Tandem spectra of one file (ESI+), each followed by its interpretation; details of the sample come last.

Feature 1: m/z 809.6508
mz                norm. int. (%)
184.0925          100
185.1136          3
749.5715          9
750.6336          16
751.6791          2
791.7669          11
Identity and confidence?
Ion formula probably C47H90N2O6P+. This scan alone may not settle the call. Much of the strong signal is not assigned to this ion. RT 57.6 min.

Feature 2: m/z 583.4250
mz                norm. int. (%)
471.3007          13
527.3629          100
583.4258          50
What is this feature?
Likely formula C37H59O3P ([M+H]+, ion C37H60O3P+). Likely class: Benzene and substituted derivatives. This scan alone may not settle the call. (p = 0.77). RT 57.8 min.
Structure candidates for C37H59O3P [M+H]+, most likely first: CCCCC(CC)COP1Oc2c(cc(C(C)(C)C)cc2C(C)(C)C)Cc2cc(C(C)(C)C)cc(C(C)(C)C)c2O1 0.14; CCCCCCCCOP1Oc2c(cc(C(C)(C)C)cc2C(C)(C)C)Cc2cc(C(C)(C)C)cc(C(C)(C)C)c2O1 0.08; something else 0.78
Annotated peaks: 471.3007 C29H44O3P+; 527.3629 C33H52O3P+ (C4H8 lost); 583.4258 C37H60O3P+ (precursor)

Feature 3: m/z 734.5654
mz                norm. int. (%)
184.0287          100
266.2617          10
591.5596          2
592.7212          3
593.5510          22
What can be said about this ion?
Ion formula probably C40H81NO8P+. This scan alone may not settle the call. (p = 0.87). RT 58.0 min.
Annotated peaks: 184.0287 C8H9O3P+•

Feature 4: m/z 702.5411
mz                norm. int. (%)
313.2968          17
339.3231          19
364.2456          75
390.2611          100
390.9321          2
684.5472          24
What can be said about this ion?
Ion formula probably C39H77NO7P+. This scan alone may not settle the call. RT 58.1 min.

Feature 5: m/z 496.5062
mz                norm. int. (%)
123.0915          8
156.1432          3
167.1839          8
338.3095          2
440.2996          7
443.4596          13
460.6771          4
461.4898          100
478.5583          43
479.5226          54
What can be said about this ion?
Ion formula probably C32H66NO2+. This scan alone may not settle the call. Much of the strong signal is not assigned to this ion. RT 58.3 min.

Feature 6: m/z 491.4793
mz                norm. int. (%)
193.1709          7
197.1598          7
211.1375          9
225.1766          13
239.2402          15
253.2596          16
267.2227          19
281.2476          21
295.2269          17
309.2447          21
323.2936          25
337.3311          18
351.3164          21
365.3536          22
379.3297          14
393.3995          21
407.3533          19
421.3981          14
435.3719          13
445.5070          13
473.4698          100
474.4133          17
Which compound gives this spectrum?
Ion formula probably C33H63O2+. This scan alone may not settle the call. Much of the strong signal is not assigned to this ion. RT 58.3 min.

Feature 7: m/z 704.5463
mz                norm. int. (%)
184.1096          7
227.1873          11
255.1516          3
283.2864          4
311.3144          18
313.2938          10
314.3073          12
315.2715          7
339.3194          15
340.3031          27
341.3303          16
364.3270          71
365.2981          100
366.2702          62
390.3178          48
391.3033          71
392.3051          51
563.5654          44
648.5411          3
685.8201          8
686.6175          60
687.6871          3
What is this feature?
Ion formula probably C39H77NO7P+. The selected precursor is its M+2 isotope peak. RT 58.3 min.

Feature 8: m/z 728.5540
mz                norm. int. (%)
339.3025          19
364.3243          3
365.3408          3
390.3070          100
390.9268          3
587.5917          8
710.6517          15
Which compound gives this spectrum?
Ion formula probably C41H79NO7P+. This scan alone may not settle the call. RT 58.5 min.

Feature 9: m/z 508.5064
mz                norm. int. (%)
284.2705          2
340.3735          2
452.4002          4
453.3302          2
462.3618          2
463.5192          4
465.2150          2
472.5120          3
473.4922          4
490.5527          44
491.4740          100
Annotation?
Composition C33H66NO2+; not identified further. This scan alone may not settle the call. RT 58.5 min.

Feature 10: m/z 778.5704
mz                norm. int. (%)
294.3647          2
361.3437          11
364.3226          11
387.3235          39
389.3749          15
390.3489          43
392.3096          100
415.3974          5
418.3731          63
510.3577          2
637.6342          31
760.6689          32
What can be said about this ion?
Ion formula probably C45H81NO7P+. RT 58.9 min.

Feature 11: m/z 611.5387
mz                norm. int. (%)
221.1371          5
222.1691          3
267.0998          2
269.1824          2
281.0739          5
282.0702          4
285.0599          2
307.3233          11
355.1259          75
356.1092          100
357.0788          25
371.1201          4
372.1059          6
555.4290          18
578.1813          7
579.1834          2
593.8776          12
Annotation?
Likely siloxane background ion. This scan alone may not settle the call. (p = 0.93). RT 59.1 min.

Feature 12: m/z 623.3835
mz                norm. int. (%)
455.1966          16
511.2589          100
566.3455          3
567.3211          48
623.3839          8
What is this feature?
Losses from the precursor: C4H8 to 567.3211. Formula candidates: C28H55N4O11+ (93% of fragment height). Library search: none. RT 59.1 min.

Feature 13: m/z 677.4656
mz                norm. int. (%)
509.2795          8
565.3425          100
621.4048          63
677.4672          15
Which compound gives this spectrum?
Ion formula probably C43H66O4P+. (p = 0.52). RT 59.2 min.
Annotated peaks: 509.2795 C31H42O4P+; 565.3425 C35H50O4P+; 621.4048 C39H58O4P+ (C4H8 lost); 677.4672 C43H66O4P+ (precursor)

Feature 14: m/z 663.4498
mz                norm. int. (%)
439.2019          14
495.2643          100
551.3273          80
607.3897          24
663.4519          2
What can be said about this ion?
Likely Tris(2,4-di-tert-butylphenyl)phosphate, CC(C)(C)c1ccc(OP(=O)(Oc2ccc(C(C)(C)C)cc2C(C)(C)C)Oc2ccc(C(C)(C)C)cc2C(C)(C)C)c(C(C)(C)C)c1 or a close isomer (C42H63O4P, [M+H]+). Likely class: Organic phosphoric acids and derivatives. (p = 0.75). RT 59.3 min.
Structure candidates for C42H63O4P [M+H]+, most likely first: Tris(2,4-di-tert-butylphenyl)phosphate, CC(C)(C)c1ccc(OP(=O)(Oc2ccc(C(C)(C)C)cc2C(C)(C)C)Oc2ccc(C(C)(C)C)cc2C(C)(C)C)c(C(C)(C)C)c1 0.40; tris(3,5-ditert-butylphenyl) phosphate, CC(C)(C)c1cc(OP(=O)(Oc2cc(C(C)(C)C)cc(C(C)(C)C)c2)Oc2cc(C(C)(C)C)cc(C(C)(C)C)c2)cc(C(C)(C)C)c1 0.04; something else 0.56
Annotated peaks: 439.2019 C26H32O4P+; 495.2643 C30H40O4P+; 551.3273 C34H48O4P+; 607.3897 C38H56O4P+ (C4H8 lost); 663.4519 C42H64O4P+ (precursor)

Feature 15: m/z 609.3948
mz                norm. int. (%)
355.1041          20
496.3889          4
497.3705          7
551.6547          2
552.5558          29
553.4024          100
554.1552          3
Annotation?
Ion formula probably C38H56O4P+. The selected precursor is its M+2 isotope peak. RT 59.5 min.

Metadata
Organism: Homo sapiens
Acquired on: LTQ Orbitrap Velos
Preparation in this study: MPLEx chloroform/methanol extraction, lipid (organic) phase analysed by LC-MS/MS on LTQ Orbitrap Velos, HSS T3 column, positive mode.
Material: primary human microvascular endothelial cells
Treatment: mock infection
Method: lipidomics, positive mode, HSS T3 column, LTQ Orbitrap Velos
Extract: MPLEx chloroform phase (lipids)
Time: 48 h
Dataset: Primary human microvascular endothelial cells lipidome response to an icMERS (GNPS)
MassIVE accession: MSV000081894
